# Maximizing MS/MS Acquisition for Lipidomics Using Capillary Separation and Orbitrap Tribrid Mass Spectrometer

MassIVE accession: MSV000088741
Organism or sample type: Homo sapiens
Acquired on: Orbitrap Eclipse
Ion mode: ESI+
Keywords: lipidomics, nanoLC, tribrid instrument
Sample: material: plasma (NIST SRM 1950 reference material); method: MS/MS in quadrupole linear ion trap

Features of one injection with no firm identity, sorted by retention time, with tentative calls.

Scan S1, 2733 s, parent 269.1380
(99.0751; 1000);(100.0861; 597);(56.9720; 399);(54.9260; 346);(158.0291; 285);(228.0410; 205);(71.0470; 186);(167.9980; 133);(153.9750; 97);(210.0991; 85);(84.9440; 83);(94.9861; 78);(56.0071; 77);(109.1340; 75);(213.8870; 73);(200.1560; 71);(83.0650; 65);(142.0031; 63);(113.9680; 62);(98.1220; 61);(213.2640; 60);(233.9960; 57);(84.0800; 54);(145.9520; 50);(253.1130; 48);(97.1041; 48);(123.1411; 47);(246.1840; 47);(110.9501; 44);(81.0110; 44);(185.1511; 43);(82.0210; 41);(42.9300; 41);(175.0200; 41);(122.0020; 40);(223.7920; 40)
No annotation.

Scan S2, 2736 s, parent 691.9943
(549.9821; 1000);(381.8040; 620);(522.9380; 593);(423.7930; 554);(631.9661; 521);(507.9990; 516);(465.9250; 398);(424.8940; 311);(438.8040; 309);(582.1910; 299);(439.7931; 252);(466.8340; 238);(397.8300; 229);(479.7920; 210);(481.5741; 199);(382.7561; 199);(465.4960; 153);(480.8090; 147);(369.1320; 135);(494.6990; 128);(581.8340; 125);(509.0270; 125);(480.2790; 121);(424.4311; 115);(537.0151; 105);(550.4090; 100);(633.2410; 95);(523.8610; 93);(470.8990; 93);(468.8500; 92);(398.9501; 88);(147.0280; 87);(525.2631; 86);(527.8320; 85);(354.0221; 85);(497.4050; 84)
Likely inorganic or metal-containing ion. Confidence 0.65.

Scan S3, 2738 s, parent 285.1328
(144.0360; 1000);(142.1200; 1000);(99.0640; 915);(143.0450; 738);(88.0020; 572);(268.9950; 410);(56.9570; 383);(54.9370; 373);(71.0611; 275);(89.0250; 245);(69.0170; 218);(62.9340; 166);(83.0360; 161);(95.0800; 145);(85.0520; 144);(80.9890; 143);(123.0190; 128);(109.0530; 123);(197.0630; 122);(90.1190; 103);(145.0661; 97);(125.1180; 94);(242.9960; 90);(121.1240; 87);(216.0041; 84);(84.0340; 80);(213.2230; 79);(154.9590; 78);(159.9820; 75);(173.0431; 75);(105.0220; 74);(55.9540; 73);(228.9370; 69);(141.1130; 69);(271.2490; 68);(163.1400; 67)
No confident match or formula.

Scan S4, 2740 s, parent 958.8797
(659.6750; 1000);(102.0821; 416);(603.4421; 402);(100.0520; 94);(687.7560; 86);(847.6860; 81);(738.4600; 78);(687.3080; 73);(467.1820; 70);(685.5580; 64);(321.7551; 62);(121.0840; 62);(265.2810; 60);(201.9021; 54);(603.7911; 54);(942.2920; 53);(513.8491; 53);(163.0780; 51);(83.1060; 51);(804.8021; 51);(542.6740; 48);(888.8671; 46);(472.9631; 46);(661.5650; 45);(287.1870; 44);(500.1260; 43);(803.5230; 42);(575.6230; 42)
Tentative composition C61H116NO6+.

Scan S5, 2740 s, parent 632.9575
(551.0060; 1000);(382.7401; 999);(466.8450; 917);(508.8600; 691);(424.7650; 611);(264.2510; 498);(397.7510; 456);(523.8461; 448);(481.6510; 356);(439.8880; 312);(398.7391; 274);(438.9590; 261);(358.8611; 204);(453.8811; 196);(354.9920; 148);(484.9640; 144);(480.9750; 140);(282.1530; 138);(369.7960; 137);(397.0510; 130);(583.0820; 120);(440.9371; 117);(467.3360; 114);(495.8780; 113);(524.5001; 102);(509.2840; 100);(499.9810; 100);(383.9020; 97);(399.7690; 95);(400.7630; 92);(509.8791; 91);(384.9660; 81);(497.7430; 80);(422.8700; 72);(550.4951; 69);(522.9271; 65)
Likely inorganic or metal-containing ion. Confidence 0.65.

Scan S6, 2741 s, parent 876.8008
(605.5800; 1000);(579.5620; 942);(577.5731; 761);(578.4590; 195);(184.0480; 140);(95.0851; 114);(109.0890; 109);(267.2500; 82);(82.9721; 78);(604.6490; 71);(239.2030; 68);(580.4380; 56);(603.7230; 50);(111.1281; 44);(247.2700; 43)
Tentative composition C55H106NO6+. This scan alone may not settle the call.

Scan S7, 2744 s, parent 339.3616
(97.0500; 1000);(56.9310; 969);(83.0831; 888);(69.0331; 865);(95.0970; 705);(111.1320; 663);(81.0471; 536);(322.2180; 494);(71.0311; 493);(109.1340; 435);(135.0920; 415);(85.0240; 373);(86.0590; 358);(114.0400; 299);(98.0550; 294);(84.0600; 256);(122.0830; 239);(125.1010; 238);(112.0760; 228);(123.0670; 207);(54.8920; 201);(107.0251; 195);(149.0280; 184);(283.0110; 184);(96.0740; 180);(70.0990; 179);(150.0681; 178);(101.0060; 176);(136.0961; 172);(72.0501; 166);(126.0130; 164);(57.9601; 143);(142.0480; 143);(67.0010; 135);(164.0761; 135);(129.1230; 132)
Unknown.

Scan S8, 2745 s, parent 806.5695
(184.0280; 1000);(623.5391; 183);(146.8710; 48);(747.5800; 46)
Tentative composition C46H81NO8P+. Confidence 0.70.

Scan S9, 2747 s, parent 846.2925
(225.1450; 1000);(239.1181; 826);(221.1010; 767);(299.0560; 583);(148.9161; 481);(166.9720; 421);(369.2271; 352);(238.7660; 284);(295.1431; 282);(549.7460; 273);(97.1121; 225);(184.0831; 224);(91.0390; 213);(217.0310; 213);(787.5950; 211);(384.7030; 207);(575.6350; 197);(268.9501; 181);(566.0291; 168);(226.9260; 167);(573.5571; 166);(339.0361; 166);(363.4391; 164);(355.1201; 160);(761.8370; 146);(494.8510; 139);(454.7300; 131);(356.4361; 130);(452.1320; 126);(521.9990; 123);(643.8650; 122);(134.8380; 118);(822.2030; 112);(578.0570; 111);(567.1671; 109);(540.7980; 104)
No annotation.

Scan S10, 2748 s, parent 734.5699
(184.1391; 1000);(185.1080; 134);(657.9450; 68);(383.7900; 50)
Tentative composition C40H81NO8P+.

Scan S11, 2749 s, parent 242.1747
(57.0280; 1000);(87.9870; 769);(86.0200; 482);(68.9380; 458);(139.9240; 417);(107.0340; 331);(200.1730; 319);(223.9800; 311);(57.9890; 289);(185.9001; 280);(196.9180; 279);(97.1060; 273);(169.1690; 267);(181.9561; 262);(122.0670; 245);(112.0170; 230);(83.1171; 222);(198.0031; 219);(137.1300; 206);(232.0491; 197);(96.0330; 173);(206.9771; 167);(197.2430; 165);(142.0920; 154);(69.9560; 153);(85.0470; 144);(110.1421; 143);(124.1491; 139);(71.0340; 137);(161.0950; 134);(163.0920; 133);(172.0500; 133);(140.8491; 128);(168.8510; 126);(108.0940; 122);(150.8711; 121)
Not annotated.

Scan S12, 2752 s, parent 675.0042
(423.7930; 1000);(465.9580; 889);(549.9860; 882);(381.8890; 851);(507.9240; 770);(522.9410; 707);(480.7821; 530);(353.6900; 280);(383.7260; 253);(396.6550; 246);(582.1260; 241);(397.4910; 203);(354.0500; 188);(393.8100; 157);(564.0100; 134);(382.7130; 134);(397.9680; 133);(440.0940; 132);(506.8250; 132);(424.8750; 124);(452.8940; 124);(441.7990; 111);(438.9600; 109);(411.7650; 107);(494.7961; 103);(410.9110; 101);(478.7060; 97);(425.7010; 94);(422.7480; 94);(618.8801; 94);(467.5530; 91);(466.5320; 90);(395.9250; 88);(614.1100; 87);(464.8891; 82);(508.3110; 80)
Likely inorganic or metal-containing ion. Confidence 0.65.

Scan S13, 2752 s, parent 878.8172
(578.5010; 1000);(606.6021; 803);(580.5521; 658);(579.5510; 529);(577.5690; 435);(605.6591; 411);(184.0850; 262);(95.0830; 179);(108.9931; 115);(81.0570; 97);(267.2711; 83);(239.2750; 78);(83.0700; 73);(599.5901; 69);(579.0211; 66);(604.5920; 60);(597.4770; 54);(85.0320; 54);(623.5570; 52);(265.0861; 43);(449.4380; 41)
Fragments: 623.5570 C39H75O5+, 605.6591 C42H85O+. Tentative composition C55H108NO6+.

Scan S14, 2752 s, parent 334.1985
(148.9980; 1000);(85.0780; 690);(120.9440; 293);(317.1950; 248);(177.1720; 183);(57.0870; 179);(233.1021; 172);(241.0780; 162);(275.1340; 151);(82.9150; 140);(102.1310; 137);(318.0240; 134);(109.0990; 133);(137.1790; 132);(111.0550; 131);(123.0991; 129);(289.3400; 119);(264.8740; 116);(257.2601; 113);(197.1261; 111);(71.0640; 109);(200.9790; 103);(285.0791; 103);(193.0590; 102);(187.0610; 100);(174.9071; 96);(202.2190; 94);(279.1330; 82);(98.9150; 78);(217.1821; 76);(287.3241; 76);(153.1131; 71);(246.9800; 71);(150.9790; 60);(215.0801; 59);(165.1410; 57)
No annotation.

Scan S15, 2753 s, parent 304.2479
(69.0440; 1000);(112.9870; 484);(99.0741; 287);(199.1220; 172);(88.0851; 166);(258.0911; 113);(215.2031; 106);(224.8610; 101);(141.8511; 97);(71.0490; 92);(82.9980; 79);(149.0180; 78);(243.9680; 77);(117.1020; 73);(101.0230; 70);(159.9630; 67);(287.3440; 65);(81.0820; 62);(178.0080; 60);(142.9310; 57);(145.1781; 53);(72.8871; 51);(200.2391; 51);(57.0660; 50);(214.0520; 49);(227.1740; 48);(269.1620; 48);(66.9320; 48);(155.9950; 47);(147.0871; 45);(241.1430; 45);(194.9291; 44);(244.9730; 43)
No annotation.

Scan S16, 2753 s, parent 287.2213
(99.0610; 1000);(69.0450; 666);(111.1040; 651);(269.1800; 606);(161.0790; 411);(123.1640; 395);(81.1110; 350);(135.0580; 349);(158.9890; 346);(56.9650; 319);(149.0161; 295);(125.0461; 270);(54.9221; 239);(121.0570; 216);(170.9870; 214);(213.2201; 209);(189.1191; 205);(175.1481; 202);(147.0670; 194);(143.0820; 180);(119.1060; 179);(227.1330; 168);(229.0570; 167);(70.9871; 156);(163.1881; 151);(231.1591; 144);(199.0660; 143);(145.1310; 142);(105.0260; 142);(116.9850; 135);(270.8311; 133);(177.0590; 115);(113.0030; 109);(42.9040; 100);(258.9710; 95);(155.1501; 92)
Mass differences fit C4H8 to 231.1591, C2H2O3 to 213.2201.
